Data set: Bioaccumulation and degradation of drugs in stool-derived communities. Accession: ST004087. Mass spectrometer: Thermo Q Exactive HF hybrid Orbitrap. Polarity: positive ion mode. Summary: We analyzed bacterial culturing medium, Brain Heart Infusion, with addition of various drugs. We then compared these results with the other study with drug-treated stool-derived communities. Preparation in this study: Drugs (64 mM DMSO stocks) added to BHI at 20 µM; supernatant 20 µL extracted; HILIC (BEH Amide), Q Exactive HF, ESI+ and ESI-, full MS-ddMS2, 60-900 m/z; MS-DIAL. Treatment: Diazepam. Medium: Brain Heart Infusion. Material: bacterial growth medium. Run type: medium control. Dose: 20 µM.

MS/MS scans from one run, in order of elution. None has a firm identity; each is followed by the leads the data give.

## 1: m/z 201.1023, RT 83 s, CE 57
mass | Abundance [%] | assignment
53.0392 | 4.7 | C4H5+
55.0548 | 8.2 | C4H7+
56.0501 | 10.1 | C3H6N+
72.0813 | 42.6 | 
72.9376 | 2.2 | 
77.0393 | 2.1 | 
91.0546 | 13.2 | C7H7+
93.0702 | 10.5 | C7H9+
95.0495 | 13.1 | C6H7O+
102.0553 | 26.0 | 
103.0546 | 12.7 | C8H7+ (loss of C4H6N2O)
105.0450 | 4.8 | C6H5N2+ (loss of C6H8O)
121.0650 | 100.0 | C8H9O+ (loss of C4H4N2)
125.0714 | 4.0 | 
131.9741 | 4.8 | 
137.0792 | 2.7 | 
149.9848 | 4.1 | 
177.9796 | 2.7 | 
201.1020 | 6.5 | C12H13N2O+ precursor
-> Ion formula probably C12H13N2O+. The spectrum may be mixed.

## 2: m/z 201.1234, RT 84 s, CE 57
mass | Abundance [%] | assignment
53.0392 | 7.0 | C4H5+
55.0548 | 9.9 | C4H7+
56.0500 | 13.4 | C3H6N+
57.0578 | 2.4 | 
72.0813 | 46.5 | C4H10N+
72.9378 | 2.5 | 
91.0546 | 15.6 | C7H7+
93.0704 | 8.9 | C7H9+
95.0496 | 16.9 | C6H7O+
98.0970 | 3.7 | 
102.0553 | 29.5 | C4H8NO2+ (loss of C5H9NO)
103.0546 | 15.5 | C8H7+ (loss of CH10N2O3)
105.0450 | 6.5 | C6H5N2+ (loss of C3H12O3)
108.0446 | 2.2 | 
121.0650 | 100.0 | C8H9O+ (loss of CH8N2O2)
125.0715 | 4.3 | C6H9N2O+ (loss of C3H8O2)
130.0875 | 2.1 | 
131.9746 | 4.9 | 
137.0797 | 2.1 | 
149.9852 | 3.3 | 
177.9798 | 2.3 | 
201.1239 | 2.5 | C9H17N2O3+ precursor
-> [M+H]+ of C9H16N2O3; a weak lead is 1-(2-amino-3-methylbutanoyl)azetidine-2-carboxylic acid, CC(C)C(N)C(=O)N1CCC1C(=O)O or something close to it. The spectrum may be mixed.
Structure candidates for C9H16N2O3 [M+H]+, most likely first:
  1-(2-amino-3-methylbutanoyl)azetidine-2-carboxylic acid, CC(C)C(N)C(=O)N1CCC1C(=O)O 0.54
  something else 0.46

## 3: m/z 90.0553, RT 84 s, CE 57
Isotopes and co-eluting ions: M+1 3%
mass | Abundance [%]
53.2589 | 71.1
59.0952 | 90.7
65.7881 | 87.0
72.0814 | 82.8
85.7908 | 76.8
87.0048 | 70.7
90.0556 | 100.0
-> Composition C3H8NO2+; not identified further. Some main peaks are unassigned, so the spectrum may be mixed.

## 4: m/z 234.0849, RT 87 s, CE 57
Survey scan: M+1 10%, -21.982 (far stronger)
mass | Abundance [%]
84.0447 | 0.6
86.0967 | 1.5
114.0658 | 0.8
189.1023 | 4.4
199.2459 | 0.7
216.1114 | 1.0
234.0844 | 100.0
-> Composition C9H13N3NaO3+; not identified further. This ion alone may not settle the call.

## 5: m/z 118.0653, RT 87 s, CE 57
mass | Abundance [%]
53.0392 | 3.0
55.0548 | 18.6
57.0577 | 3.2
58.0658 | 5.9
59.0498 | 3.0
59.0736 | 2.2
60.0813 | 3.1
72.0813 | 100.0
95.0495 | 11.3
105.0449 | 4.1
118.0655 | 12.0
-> Composition C8H8N+; not identified further. This scan alone may not settle the call. Some main peaks are unassigned, so the spectrum may be mixed. The spectrum may be mixed.

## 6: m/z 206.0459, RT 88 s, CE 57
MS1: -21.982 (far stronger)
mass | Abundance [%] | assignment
56.0501 | 6.3 | C3H6N+
71.0735 | 4.8 | 
72.0811 | 2.3 | C4H10N+
82.0654 | 5.1 | C5H8N+
84.0811 | 1.8 | C5H10N+
86.0968 | 16.6 | C5H12N+
100.0219 | 2.0 | C4H6NS+
100.0761 | 25.7 | C5H10NO+
102.0552 | 4.6 | C4H8NO2+
105.0455 | 1.7 | 
105.0919 | 1.7 | C5H13O2+
126.0889 | 3.8 | C5H13NNaO+ from *OCC[N+](C)(C)C
142.0856 | 2.6 | 
146.0812 | 9.9 | 
146.9724 | 27.6 | C2H4NaO4S+ (loss of C3H9N)
160.0969 | 11.5 | 
188.0927 | 1.9 | 
189.0742 | 2.3 | 
190.9898 | 1.8 | 
206.0458 | 100.0 | C5H13NNaO4S+ precursor
-> [M+Na]+ of C5H13NO4S, probably choline sulfate, C[N+](C)(C)CCOS(=O)(=O)[O-]. Class: Organic sulfuric acids and derivatives.
Structure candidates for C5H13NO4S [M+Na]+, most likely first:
  choline sulfate, C[N+](C)(C)CCOS(=O)(=O)[O-] 0.72
  something else 0.28

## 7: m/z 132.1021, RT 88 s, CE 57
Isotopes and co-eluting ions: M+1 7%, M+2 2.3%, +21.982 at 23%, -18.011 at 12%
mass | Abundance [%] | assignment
69.0705 | 6.9 | C5H9+ (loss of CH5NO2)
86.0968 | 100.0 | C5H12N+ (loss of CH2O2)
-> Composition C6H14NO2+; not identified further. Class: Carboxylic acids and derivatives. Possibly formed in the source.

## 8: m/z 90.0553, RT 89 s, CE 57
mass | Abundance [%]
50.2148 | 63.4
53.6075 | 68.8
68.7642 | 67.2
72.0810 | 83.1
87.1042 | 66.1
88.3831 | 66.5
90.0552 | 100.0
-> Ion formula probably C3H8NO2+. This scan alone may not settle the call. Some main peaks are unassigned, so the spectrum may be mixed.

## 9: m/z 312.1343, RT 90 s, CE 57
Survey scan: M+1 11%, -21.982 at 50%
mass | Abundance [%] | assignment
55.9349 | 3.1 | 
70.0656 | 6.5 | C4H8N+
72.9377 | 13.0 | 
80.0497 | 3.3 | C5H6N+
89.9641 | 3.1 | 
90.9481 | 4.4 | 
115.0542 | 3.4 | C9H7+
118.0648 | 3.5 | C8H8N+
122.0967 | 3.1 | C8H12N+
128.0622 | 7.4 | C10H8+•
129.0702 | 12.8 | C10H9+
130.0650 | 3.8 | C9H8N+
139.1230 | 8.3 | 
141.9950 | 3.3 | 
144.0809 | 4.7 | C10H10N+
146.0601 | 6.9 | C9H8NO+
154.0656 | 3.9 | C11H8N+
156.0810 | 27.9 | C11H10N+
160.0057 | 3.1 | 
167.0728 | 8.8 | C12H9N+•
167.1179 | 3.1 | 
168.0812 | 8.9 | C12H10N+
180.0805 | 7.5 | C13H10N+
188.0707 | 6.0 | C11H10NO2+
194.0979 | 7.4 | C14H12N+
195.1128 | 12.1 | 
197.0014 | 4.4 | 
215.0110 | 6.7 | 
224.9954 | 3.2 | 
242.0219 | 11.9 | 
243.0072 | 3.9 | 
268.0381 | 7.4 | 
284.0328 | 29.4 | 
295.1075 | 36.1 | C17H15N2O3+ (loss of NH3)
302.0431 | 5.9 | 
312.1342 | 100.0 | C17H18N3O3+ precursor
-> Ion formula probably C17H18N3O3+. The call may need more than this one scan.

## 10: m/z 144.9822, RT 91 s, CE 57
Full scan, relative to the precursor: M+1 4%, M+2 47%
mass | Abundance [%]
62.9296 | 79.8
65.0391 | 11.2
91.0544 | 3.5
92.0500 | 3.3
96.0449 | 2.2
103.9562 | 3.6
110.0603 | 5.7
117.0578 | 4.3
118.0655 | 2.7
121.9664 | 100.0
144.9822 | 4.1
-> Likely inorganic or metal-containing ion. This scan alone may not settle the call.

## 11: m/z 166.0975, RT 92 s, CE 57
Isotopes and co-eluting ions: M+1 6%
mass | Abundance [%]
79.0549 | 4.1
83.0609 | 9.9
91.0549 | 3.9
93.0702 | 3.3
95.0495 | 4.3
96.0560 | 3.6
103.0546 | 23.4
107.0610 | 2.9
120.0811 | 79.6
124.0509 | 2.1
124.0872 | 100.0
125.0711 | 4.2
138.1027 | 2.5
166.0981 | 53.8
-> C8H12N3O+; most likely C8H11N3O as [M+H]+. No structure assigned.

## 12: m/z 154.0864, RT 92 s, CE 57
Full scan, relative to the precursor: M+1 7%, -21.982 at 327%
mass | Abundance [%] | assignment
56.0501 | 4.5 | C3H6N+ (loss of C5H6O2)
60.0560 | 1.6 | 
65.0390 | 1.2 | 
67.0548 | 3.1 | C5H7+ (loss of C3H5NO2)
79.0544 | 1.8 | 
80.0498 | 2.2 | C5H6N+ (loss of C3H6O2)
81.0576 | 1.6 | 
84.0812 | 52.1 | C5H10N+ (loss of C3H2O2)
91.0544 | 1.6 | 
93.0575 | 1.5 | 
94.0653 | 2.5 | C6H8N+ (loss of C2H4O2)
95.0493 | 1.9 | 
96.0638 | 1.1 | 
108.0442 | 1.7 | 
108.0811 | 13.0 | C7H10N+ (loss of CH2O2)
109.0527 | 4.7 | 
124.0758 | 8.0 | C7H10NO+ (loss of CH2O)
126.0913 | 3.1 | C7H12NO+ (loss of CO)
126.1024 | 4.7 | 
136.0389 | 1.2 | 
136.0758 | 26.1 | C8H10NO+ (loss of H2O)
137.0830 | 1.0 | 
154.0859 | 100.0 | C8H12NO2+ precursor
-> C8H12NO2+; most likely C8H11NO2 as [M+H]+. No structure assigned.

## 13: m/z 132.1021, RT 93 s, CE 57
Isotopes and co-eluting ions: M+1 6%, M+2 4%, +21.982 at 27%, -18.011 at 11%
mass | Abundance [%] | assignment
69.0704 | 9.2 | C5H9+ (loss of CH5NO2)
86.0969 | 100.0 | C5H12N+ (loss of CH2O2)
-> C6H14NO2+; most likely C6H13NO2 as [M+H]+. No structure assigned. Class: Carboxylic acids and derivatives.
Structure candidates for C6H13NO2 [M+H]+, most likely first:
  Leucine, CC(C)CC(N)C(=O)O 0.34
  Isoleucine, CCC(C)C(N)C(=O)O 0.10
  Norleucine, CCCCC(N)C(=O)O 0.04
  something else 0.52

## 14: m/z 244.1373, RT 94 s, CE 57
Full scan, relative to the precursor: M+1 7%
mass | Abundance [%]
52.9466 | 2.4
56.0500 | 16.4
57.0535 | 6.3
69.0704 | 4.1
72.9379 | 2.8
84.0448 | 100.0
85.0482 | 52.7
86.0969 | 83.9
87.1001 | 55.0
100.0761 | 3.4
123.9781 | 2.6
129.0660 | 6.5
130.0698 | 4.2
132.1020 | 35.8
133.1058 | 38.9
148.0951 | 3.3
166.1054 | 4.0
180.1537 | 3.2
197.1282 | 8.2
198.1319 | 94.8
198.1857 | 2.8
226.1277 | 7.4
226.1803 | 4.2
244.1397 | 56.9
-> Composition C11H19N2O4+; not identified further. What was isolated is the M+1 isotope of that ion.

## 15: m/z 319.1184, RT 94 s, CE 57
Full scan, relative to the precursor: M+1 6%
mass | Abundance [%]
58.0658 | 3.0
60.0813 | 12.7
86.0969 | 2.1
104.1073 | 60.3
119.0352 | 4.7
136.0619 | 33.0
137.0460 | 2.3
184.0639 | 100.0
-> Fragments with one fitting formula: 136.0619 C5H6N5+, 104.1073 C5H14NO+, 60.0813 C3H10N+. Often a marker: 136.0619 (protonated adenine), 104.1073 (choline); isomers are possible. Formula: undetermined. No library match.

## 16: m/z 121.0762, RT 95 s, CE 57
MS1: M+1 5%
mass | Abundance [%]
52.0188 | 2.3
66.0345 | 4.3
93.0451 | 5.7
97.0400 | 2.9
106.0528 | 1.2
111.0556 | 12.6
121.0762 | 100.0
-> Ion formula probably C7H9N2+.
